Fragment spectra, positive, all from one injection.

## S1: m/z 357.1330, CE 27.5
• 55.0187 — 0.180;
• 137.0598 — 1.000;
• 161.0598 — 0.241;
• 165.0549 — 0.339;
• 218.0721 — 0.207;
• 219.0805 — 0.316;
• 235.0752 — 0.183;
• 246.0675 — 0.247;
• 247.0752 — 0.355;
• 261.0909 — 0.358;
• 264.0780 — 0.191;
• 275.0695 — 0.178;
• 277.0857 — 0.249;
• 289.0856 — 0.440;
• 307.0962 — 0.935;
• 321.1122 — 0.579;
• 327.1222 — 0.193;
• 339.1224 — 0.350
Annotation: Likely formula C20H20O6 ([M+H]+, ion C20H21O6+). Estimated probability 0.81.
Assigned peaks: 55.0187 = C3H3O+ | 137.0598 = C8H9O2+ | 161.0598 = C10H9O2+ | 165.0549 = C9H9O3+ | 219.0805 = C16H11O+ | 235.0752 = C16H11O2+ | 246.0675 = C17H10O2+• | 247.0752 = C17H11O2+ | 261.0909 = C18H13O2+ (C2H8O4 lost) | 264.0780 = C17H12O3+• | 277.0857 = C18H13O3+ (C2H8O3 lost) | 307.0962 = C19H15O4+ (CH6O2 lost) | 321.1122 = C20H17O4+ (2 H2O lost) | 339.1224 = C20H19O5+ (H2O lost)
Structure candidates for C20H20O6 [M+H]+, most likely first: Balanophonin, COc1cc(C2Oc3c(OC)cc(C=CC=O)cc3C2CO)ccc1O (43%) | COc1cc2c(cc1O)-c1c(OC)cc(C=CC=O)cc1C(CO)C2O (4%) | other (53%)

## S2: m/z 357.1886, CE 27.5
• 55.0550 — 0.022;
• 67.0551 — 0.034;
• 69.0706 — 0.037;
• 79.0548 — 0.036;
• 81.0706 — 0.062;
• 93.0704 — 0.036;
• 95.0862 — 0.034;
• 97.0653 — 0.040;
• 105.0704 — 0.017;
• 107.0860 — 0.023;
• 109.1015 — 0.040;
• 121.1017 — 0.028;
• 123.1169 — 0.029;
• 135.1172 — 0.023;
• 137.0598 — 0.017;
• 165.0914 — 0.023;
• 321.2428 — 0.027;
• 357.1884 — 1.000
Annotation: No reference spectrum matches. Tentative formulas, best first: C22H29O2S+ 0.34; C16H30NaO7+ 0.15. Fragments with one fitting formula: 135.1172 C10H15+, 123.1169 C9H15+, 121.1017 C9H13+, 109.1015 C8H13+, 107.0860 C8H11+, 105.0704 C8H9+, 97.0653 C6H9O+, 95.0862 C7H11+, 93.0704 C7H9+, 81.0706 C6H9+, 79.0548 C6H7+, 69.0706 C5H9+.

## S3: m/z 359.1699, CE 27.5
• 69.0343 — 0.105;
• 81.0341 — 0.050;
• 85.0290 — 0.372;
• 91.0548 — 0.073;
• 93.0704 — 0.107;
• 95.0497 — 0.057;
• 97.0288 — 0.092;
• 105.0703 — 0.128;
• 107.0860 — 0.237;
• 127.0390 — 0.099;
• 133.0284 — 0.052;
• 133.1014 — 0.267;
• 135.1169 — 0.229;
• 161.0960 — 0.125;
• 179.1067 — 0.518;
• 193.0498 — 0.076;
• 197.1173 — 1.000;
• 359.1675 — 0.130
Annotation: [M+H]+ of C17H26O8; a weak lead is CC1(C)CC(OC2OC(CO)C(O)C(O)C2O)CC2(C)OC(=O)C=C12 or something close to it. Class: Organooxygen compounds. Estimated probability 0.59.
Assigned peaks: 69.0343 = C4H5O+ | 81.0341 = C5H5O+ | 85.0290 = C4H5O2+ | 91.0548 = C7H7+ | 93.0704 = C7H9+ | 95.0497 = C6H7O+ | 97.0288 = C5H5O2+ | 105.0703 = C8H9+ | 107.0860 = C8H11+ | 127.0390 = C6H7O3+ | 133.0284 = C8H5O2+ | 133.1014 = C10H13+ | 135.1169 = C10H15+ | 161.0960 = C11H13O+ | 179.1067 = C11H15O2+ | 193.0498 = C10H9O4+ | 197.1173 = C11H17O3+ | 359.1675 = C17H27O8+ precursor
Structure candidates for C17H26O8 [M+H]+, most likely first: CC1(C)CC(OC2OC(CO)C(O)C(O)C2O)CC2(C)OC(=O)C=C12 (59%) | other (41%)

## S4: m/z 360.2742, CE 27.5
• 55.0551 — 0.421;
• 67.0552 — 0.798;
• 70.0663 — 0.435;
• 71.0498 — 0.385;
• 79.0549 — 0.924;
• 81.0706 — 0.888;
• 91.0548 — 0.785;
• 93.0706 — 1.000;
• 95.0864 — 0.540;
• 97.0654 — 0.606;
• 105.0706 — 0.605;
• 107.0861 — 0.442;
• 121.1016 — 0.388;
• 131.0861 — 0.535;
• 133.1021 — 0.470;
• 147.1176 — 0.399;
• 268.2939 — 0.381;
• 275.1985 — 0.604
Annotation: Tentative composition C19H38NO5+. Estimated probability 0.89.
Assigned peaks: 55.0551 = C4H7+ | 67.0552 = C5H7+ | 71.0498 = C4H7O+ | 79.0549 = C6H7+ | 81.0706 = C6H9+ | 91.0548 = C7H7+ | 93.0706 = C7H9+ | 95.0864 = C7H11+ | 97.0654 = C6H9O+ | 105.0706 = C8H9+ | 107.0861 = C8H11+ | 121.1016 = C9H13+ | 131.0861 = C10H11+ | 133.1021 = C10H13+ | 147.1176 = C11H15+

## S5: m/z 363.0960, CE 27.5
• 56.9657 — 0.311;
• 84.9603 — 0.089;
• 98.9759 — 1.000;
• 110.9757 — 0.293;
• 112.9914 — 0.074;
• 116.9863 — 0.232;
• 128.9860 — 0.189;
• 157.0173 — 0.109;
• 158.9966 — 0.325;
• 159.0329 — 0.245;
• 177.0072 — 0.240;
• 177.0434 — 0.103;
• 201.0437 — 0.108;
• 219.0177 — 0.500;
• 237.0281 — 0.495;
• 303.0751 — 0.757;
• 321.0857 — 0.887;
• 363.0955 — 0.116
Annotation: Probably not a sample metabolite as such: calcium adduct ion, CaC13H23O9+. Estimated probability 0.58.

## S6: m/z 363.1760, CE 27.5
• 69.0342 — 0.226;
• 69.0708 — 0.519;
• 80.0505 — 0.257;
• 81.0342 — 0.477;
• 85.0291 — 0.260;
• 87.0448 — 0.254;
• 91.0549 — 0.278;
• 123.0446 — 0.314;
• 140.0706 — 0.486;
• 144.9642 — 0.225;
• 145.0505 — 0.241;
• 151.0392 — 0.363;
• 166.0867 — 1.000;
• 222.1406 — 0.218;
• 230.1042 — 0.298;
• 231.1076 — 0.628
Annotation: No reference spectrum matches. Formula: undetermined. Fragments with one fitting formula: 140.0706 C7H10NO2+, 123.0446 C7H7O2+, 91.0549 C7H7+, 87.0448 C4H7O2+, 85.0291 C4H5O2+, 81.0342 C5H5O+, 69.0342 C4H5O+.

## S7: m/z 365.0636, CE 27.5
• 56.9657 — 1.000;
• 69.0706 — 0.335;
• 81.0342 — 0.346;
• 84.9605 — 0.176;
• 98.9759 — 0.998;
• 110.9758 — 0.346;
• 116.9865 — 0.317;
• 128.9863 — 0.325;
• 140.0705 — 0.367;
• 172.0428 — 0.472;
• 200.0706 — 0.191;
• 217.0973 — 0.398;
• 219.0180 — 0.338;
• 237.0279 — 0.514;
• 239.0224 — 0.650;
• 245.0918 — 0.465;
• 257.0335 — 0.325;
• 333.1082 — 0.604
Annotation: Probably not a sample metabolite as such: calcium adduct ion, CaC11H19NO10+. Estimated probability 0.67.

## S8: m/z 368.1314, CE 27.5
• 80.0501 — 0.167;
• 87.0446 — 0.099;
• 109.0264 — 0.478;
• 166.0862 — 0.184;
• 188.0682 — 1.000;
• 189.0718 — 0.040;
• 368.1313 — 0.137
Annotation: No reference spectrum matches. Tentative formulas, best first: C15H23NNaO8+ 0.65. Top candidate: [M+Na]+ of C15H23NO8. Assuming C15H23NNaO8+: fragments: 188.0682 C9H11NNaO2+, 166.0862 C9H12NO2+, 109.0264 C4H6NaO2+, 87.0446 C4H7O2+, 80.0501 C5H6N+. Losses from the precursor: C6H12O6 to 188.0682.

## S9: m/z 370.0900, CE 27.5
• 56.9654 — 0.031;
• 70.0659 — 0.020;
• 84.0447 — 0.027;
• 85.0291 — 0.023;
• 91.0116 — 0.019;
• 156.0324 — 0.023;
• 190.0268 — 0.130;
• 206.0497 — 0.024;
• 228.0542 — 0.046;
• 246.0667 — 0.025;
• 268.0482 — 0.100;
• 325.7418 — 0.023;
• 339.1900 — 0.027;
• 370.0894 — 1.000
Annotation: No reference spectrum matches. Formula: undetermined. Losses from the precursor: C6H12O6 to 190.0268. Fragments with one fitting formula: 85.0291 C4H5O2+, 84.0447 C4H6NO+, 70.0659 C4H8N+.

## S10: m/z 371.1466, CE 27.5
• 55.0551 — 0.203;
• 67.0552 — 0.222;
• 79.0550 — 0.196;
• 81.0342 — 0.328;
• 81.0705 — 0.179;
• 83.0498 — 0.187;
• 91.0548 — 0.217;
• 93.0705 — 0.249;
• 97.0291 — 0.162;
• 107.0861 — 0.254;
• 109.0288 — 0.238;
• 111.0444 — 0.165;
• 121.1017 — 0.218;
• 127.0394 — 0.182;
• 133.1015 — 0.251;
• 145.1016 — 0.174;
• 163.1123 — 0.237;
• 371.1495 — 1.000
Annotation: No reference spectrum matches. Formula: undetermined. Fragments with one fitting formula: 163.1123 C11H15O+, 145.1016 C11H13+, 133.1015 C10H13+, 127.0394 C6H7O3+, 121.1017 C9H13+, 111.0444 C6H7O2+, 109.0288 C6H5O2+, 107.0861 C8H11+, 97.0291 C5H5O2+, 93.0705 C7H9+, 91.0548 C7H7+, 83.0498 C5H7O+, 81.0705 C6H9+, 81.0342 C5H5O+, 79.0550 C6H7+.

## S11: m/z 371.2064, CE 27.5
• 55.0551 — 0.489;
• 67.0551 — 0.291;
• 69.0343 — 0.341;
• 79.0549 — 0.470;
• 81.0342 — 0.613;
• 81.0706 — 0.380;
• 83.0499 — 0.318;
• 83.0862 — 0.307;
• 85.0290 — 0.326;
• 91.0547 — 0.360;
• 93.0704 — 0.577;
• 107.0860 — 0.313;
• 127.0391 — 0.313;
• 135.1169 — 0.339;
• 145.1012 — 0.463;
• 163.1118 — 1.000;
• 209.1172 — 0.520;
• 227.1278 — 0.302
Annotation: Tentative composition C19H31O7+. Estimated probability 0.78.
Assigned peaks: 55.0551 = C4H7+ | 67.0551 = C5H7+ | 69.0343 = C4H5O+ | 79.0549 = C6H7+ | 81.0342 = C5H5O+ | 81.0706 = C6H9+ | 83.0499 = C5H7O+ | 83.0862 = C6H11+ | 85.0290 = C4H5O2+ | 91.0547 = C7H7+ | 93.0704 = C7H9+ | 107.0860 = C8H11+ | 127.0391 = C6H7O3+ | 135.1169 = C10H15+ | 145.1012 = C11H13+ | 163.1118 = C11H15O+ | 209.1172 = C12H17O3+ | 227.1278 = C12H19O4+

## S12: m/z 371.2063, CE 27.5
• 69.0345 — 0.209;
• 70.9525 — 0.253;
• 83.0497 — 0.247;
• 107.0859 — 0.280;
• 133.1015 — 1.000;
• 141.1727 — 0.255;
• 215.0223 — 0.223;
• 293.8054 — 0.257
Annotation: Tentative composition C19H31O7+. Estimated probability 0.52.
Assigned peaks: 69.0345 = C4H5O+ | 83.0497 = C5H7O+ | 107.0859 = C8H11+ | 133.1015 = C10H13+

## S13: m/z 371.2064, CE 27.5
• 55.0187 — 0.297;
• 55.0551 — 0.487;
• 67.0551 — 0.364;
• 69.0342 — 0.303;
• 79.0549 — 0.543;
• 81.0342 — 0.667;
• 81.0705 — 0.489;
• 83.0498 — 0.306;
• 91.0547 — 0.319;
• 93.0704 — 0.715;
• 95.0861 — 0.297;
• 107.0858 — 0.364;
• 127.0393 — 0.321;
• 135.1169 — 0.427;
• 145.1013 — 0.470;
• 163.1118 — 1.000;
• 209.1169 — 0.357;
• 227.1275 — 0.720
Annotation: Tentative composition C19H31O7+. Estimated probability 0.78.
Assigned peaks: 55.0187 = C3H3O+ | 55.0551 = C4H7+ | 67.0551 = C5H7+ | 69.0342 = C4H5O+ | 79.0549 = C6H7+ | 81.0342 = C5H5O+ | 81.0705 = C6H9+ | 83.0498 = C5H7O+ | 91.0547 = C7H7+ | 93.0704 = C7H9+ | 95.0861 = C7H11+ | 107.0858 = C8H11+ | 127.0393 = C6H7O3+ | 135.1169 = C10H15+ | 145.1013 = C11H13+ | 163.1118 = C11H15O+ | 209.1169 = C12H17O3+ | 227.1275 = C12H19O4+

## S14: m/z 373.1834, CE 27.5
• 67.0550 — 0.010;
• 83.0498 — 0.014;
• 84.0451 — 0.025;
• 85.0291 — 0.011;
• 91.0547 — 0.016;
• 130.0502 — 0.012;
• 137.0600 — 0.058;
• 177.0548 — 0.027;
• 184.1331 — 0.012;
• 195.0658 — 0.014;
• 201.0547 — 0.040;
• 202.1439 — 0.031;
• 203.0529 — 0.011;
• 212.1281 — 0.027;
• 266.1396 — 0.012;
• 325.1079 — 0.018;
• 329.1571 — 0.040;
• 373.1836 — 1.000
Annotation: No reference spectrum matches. Formula: undetermined. Fragments with one fitting formula: 130.0502 C5H8NO3+, 91.0547 C7H7+, 85.0291 C4H5O2+, 84.0451 C4H6NO+, 83.0498 C5H7O+.

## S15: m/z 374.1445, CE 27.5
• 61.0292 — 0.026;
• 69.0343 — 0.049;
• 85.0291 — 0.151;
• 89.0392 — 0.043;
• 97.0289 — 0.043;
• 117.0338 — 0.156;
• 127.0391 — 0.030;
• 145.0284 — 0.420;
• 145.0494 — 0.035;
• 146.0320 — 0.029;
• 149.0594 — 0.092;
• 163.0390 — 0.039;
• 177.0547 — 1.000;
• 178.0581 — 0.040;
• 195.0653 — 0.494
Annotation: [M+NH4]+ of C16H20O9; a weak lead is COc1cc(C=CC(=O)O)ccc1OC1OC(CO)C(O)C(O)C1O or something close to it. Estimated probability 0.61.
Assigned peaks: 69.0343 = C4H5O+ | 85.0291 = C4H5O2+ | 89.0392 = C7H5+ | 97.0289 = C5H5O2+ | 117.0338 = C8H5O+ | 145.0284 = C9H5O2+ | 149.0594 = C9H9O2+ | 177.0547 = C10H9O3+ | 195.0653 = C10H11O4+
Structure candidates for C16H20O9 [M+NH4]+, most likely first: COc1cc(C=CC(=O)O)ccc1OC1OC(CO)C(O)C(O)C1O (61%) | Feruloyl Hexoside, COc1cc(C=CC(=O)OC2OC(CO)C(O)C(O)C2O)ccc1O (12%) | other (27%)

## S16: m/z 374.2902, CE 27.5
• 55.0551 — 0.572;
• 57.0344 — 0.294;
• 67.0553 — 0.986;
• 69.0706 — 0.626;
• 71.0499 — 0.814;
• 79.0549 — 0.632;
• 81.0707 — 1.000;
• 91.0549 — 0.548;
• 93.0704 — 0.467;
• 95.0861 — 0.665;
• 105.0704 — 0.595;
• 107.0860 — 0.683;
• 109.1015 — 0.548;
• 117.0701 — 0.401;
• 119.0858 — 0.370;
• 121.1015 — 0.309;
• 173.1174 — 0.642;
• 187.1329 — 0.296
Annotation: Likely formula C20H36O5 ([M+NH4]+, ion C20H40NO5+). Estimated probability 0.82.
Assigned peaks: 55.0551 = C4H7+ | 57.0344 = C3H5O+ | 67.0553 = C5H7+ | 69.0706 = C5H9+ | 71.0499 = C4H7O+ | 79.0549 = C6H7+ | 81.0707 = C6H9+ | 91.0549 = C7H7+ | 93.0704 = C7H9+ | 95.0861 = C7H11+ | 105.0704 = C8H9+ | 107.0860 = C8H11+ | 109.1015 = C8H13+ | 117.0701 = C9H9+ | 119.0858 = C9H11+ | 121.1015 = C9H13+ | 173.1174 = C9H17O3+ | 187.1329 = C10H19O3+

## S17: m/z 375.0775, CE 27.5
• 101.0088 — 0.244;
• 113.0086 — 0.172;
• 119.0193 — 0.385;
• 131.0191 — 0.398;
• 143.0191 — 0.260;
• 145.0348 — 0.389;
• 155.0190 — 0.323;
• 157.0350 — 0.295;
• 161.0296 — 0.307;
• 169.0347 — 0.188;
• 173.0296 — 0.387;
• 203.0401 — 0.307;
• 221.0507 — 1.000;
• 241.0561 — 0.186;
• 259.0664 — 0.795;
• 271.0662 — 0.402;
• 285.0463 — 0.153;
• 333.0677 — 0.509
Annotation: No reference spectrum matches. Formula: undetermined. Losses from the precursor: C2H2O to 333.0677.

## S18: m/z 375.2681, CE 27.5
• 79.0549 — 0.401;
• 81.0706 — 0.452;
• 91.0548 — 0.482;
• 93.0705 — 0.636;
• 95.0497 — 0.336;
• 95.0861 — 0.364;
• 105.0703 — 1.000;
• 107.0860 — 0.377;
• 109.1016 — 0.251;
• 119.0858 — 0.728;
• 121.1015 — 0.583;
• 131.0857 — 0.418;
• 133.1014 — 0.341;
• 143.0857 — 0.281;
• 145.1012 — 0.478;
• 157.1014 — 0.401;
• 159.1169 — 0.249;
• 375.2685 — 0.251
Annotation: Tentative composition C27H35O+. Estimated probability 0.74.
Assigned peaks: 79.0549 = C6H7+ | 81.0706 = C6H9+ | 91.0548 = C7H7+ | 93.0705 = C7H9+ | 95.0497 = C6H7O+ | 95.0861 = C7H11+ | 105.0703 = C8H9+ | 107.0860 = C8H11+ | 109.1016 = C8H13+ | 119.0858 = C9H11+ | 121.1015 = C9H13+ | 131.0857 = C10H11+ | 133.1014 = C10H13+ | 143.0857 = C11H11+ | 145.1012 = C11H13+ | 157.1014 = C12H13+ | 159.1169 = C12H15+ | 375.2685 = C27H35O+ precursor
Structure candidates, most likely first: 3-hydroxy-10'-apo-alpha-carotenal, CC(C=CC=O)=CC=CC=C(C)C=CC=C(C)C=CC1C(C)=CC(O)CC1(C)C as [M+H-H2O]+ (13%) | CC(C=CC=O)=CC=CC=C(C)C=CC=C(C)C=CC1C(C)=CC=CC1(C)C as [M+H]+ (in silico) (9%) | other (78%)

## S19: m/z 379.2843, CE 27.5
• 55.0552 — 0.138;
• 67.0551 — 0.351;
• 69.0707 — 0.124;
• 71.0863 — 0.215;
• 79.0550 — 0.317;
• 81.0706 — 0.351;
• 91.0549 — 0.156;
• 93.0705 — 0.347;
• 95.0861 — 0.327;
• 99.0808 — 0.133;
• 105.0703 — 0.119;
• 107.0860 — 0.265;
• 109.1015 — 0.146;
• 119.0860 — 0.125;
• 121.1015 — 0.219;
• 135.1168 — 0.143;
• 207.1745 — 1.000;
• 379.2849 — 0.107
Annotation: Tentative composition C23H39O4+.
Assigned peaks: 55.0552 = C4H7+ | 67.0551 = C5H7+ | 69.0707 = C5H9+ | 71.0863 = C5H11+ | 79.0550 = C6H7+ | 81.0706 = C6H9+ | 91.0549 = C7H7+ | 93.0705 = C7H9+ | 95.0861 = C7H11+ | 99.0808 = C6H11O+ | 105.0703 = C8H9+ | 107.0860 = C8H11+ | 109.1015 = C8H13+ | 119.0860 = C9H11+ | 121.1015 = C9H13+ | 135.1168 = C10H15+ | 207.1745 = C14H23O+ | 379.2849 = C23H39O4+ precursor

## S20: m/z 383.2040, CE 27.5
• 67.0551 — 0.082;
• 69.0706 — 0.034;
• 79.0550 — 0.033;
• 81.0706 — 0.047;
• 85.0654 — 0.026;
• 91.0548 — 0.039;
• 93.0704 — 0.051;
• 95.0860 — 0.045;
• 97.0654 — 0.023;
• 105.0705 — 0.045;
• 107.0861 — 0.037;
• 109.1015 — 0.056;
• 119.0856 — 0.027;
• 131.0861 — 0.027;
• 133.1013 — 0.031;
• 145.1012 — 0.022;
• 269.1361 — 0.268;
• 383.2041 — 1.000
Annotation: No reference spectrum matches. Formula: undetermined. Fragments with one fitting formula: 145.1012 C11H13+, 133.1013 C10H13+, 131.0861 C10H11+, 119.0856 C9H11+, 109.1015 C8H13+, 107.0861 C8H11+, 105.0705 C8H9+, 97.0654 C6H9O+, 95.0860 C7H11+, 93.0704 C7H9+, 91.0548 C7H7+, 85.0654 C5H9O+, 81.0706 C6H9+, 69.0706 C5H9+.

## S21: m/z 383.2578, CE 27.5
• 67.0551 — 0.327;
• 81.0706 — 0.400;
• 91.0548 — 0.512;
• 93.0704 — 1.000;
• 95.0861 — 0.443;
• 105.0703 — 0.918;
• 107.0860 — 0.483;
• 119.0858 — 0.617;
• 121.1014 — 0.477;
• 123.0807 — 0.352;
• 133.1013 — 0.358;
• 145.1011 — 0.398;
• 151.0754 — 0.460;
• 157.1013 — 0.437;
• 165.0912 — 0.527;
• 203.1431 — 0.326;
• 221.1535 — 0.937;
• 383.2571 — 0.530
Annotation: Likely formula C25H34O3 ([M+H]+, ion C25H35O3+). Class: Prenol lipids. Estimated probability 0.74.
Assigned peaks: 67.0551 = C5H7+ | 81.0706 = C6H9+ | 91.0548 = C7H7+ | 93.0704 = C7H9+ | 95.0861 = C7H11+ | 105.0703 = C8H9+ | 107.0860 = C8H11+ | 119.0858 = C9H11+ | 121.1014 = C9H13+ | 123.0807 = C8H11O+ | 133.1013 = C10H13+ | 145.1011 = C11H13+ | 151.0754 = C9H11O2+ | 157.1013 = C12H13+ | 165.0912 = C10H13O2+ | 203.1431 = C14H19O+ | 221.1535 = C14H21O2+ | 383.2571 = C25H35O3+ precursor
Structure candidates for C25H34O3 [M+H]+, most likely first: 5,6-epoxy-3-hydroxy-5,6-dihydro-12'-apo-beta-caroten-12'-al, CC(C=O)=CC=CC=C(C)C=CC=C(C)C=CC12OC1(C)CC(O)CC2(C)C (25%) | CC(C=O)=CC=CC=C(C)C=CC=C(C)C=C=C1C(C)(C)CC(O)CC1(C)O (4%) | CC(C=CC=C(C)C=CC1=C(C)C(=O)C(O)CC1(C)C)=CC=CC=C(C)CO (in silico) (3%) | other (68%)

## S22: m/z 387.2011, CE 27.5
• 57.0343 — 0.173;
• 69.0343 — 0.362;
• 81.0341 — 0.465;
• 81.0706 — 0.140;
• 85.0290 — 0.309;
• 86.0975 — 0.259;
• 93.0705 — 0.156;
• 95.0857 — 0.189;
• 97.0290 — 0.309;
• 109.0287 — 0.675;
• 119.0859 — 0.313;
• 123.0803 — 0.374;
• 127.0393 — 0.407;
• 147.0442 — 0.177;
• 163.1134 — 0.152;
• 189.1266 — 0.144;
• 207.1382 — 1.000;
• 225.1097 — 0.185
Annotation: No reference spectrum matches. Formula: undetermined. Losses from the precursor: C6H12O6 to 207.1382. Fragments with one fitting formula: 127.0393 C6H7O3+, 123.0803 C8H11O+, 119.0859 C9H11+, 109.0287 C6H5O2+, 97.0290 C5H5O2+, 95.0857 C7H11+, 93.0705 C7H9+, 85.0290 C4H5O2+, 81.0706 C6H9+, 81.0341 C5H5O+.

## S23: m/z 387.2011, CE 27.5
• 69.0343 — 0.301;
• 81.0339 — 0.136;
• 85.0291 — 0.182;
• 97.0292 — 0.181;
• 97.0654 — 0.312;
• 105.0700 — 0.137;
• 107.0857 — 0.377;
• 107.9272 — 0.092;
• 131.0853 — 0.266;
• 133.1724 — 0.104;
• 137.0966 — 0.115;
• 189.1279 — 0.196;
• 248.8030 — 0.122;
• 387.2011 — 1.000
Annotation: Likely formula C19H30O8 ([M+H]+, ion C19H31O8+). Estimated probability 0.72.
Assigned peaks: 69.0343 = C4H5O+ | 81.0339 = C5H5O+ | 85.0291 = C4H5O2+ | 97.0292 = C5H5O2+ | 97.0654 = C6H9O+ | 105.0700 = C8H9+ | 107.0857 = C8H11+ | 131.0853 = C10H11+ | 137.0966 = C9H13O+ | 189.1279 = C13H17O+ | 387.2011 = C19H31O8+ precursor
Structure candidates for C19H30O8 [M+H]+, most likely first: CC(=O)C=CC12OC1(C)CC(OC1OC(CO)C(O)C(O)C1O)CC2(C)C (35%) | Sonchuionoside C, CC(=O)C=CC1=C(C)C(O)C(OC2OC(CO)C(O)C(O)C2O)CC1(C)C (8%) | CC(=O)C=CC12OC(CC1(C)C)CC2(C)OC1OC(CO)C(O)C(O)C1O (8%) | CC(=O)C=CC1C2(C)COC1(C)CC(OC1OC(CO)C(O)C(O)C1O)C2 (5%) | CC(=O)C=CC1=C(C)C(OC2OC(CO)C(O)C(O)C2O)C(O)CC1(C)C (4%) | other (40%)

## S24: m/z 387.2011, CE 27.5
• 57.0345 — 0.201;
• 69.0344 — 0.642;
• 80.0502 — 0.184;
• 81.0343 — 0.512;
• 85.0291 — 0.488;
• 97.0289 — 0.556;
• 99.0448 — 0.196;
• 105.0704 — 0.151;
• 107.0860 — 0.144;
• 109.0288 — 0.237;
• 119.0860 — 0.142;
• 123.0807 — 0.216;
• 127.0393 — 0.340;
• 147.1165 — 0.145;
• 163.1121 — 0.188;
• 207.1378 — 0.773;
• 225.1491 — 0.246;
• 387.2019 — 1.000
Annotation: Likely formula C19H30O8 ([M+H]+, ion C19H31O8+). Estimated probability 0.79.
Assigned peaks: 57.0345 = C3H5O+ | 69.0344 = C4H5O+ | 81.0343 = C5H5O+ | 85.0291 = C4H5O2+ | 97.0289 = C5H5O2+ | 99.0448 = C5H7O2+ | 105.0704 = C8H9+ | 107.0860 = C8H11+ | 109.0288 = C6H5O2+ | 119.0860 = C9H11+ | 123.0807 = C8H11O+ | 127.0393 = C6H7O3+ | 147.1165 = C11H15+ | 163.1121 = C11H15O+ | 207.1378 = C13H19O2+ | 225.1491 = C13H21O3+ | 387.2019 = C19H31O8+ precursor
Structure candidates, most likely first: CC(=O)C=CC12OC1(C)CC(OC1OC(CO)C(O)C(O)C1O)CC2(C)C as [M+H]+ (20%) | Sonchuionoside C, CC(=O)C=CC1=C(C)C(O)C(OC2OC(CO)C(O)C(O)C2O)CC1(C)C as [M+H]+ (9%) | Pisumionoside, CC(=O)C=CC1(O)C(C)(C)CC(OC2OC(CO)C(O)C(O)C2O)CC1(C)O as [M+H-H2O]+ (5%) | CC(=O)C=CC12OC(CC1(C)C)CC2(C)OC1OC(CO)C(O)C(O)C1O as [M+H]+ (3%) | other (63%)

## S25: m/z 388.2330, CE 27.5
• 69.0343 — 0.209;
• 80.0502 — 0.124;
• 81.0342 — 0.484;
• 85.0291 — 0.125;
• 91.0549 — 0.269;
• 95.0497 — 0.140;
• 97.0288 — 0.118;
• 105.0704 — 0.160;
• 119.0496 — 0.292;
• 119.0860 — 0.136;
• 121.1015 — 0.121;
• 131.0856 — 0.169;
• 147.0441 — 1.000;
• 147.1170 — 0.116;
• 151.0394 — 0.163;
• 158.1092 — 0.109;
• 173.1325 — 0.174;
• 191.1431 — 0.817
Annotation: Tentative composition C19H34NO7+. Estimated probability 0.63.
Assigned peaks: 69.0343 = C4H5O+ | 81.0342 = C5H5O+ | 85.0291 = C4H5O2+ | 91.0549 = C7H7+ | 95.0497 = C6H7O+ | 97.0288 = C5H5O2+ | 105.0704 = C8H9+ | 119.0496 = C8H7O+ | 119.0860 = C9H11+ | 121.1015 = C9H13+ | 131.0856 = C10H11+ | 147.0441 = C9H7O2+ | 147.1170 = C11H15+ | 151.0394 = C8H7O3+ | 158.1092 = C12H14+• | 173.1325 = C13H17+ | 191.1431 = C13H19O+
Structure candidates for C19H30O7 [M+NH4]+, most likely first: 5-Megastigmen-7-yne-3,9-diol 3-glucoside, CC1=C(C#CC(C)O)C(C)(C)CC(OC2OC(CO)C(O)C(O)C2O)C1 (14%) | other (86%)

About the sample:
Source given for the study: Lygodium japonicum
Mass spectrometer: Q Exactive
Data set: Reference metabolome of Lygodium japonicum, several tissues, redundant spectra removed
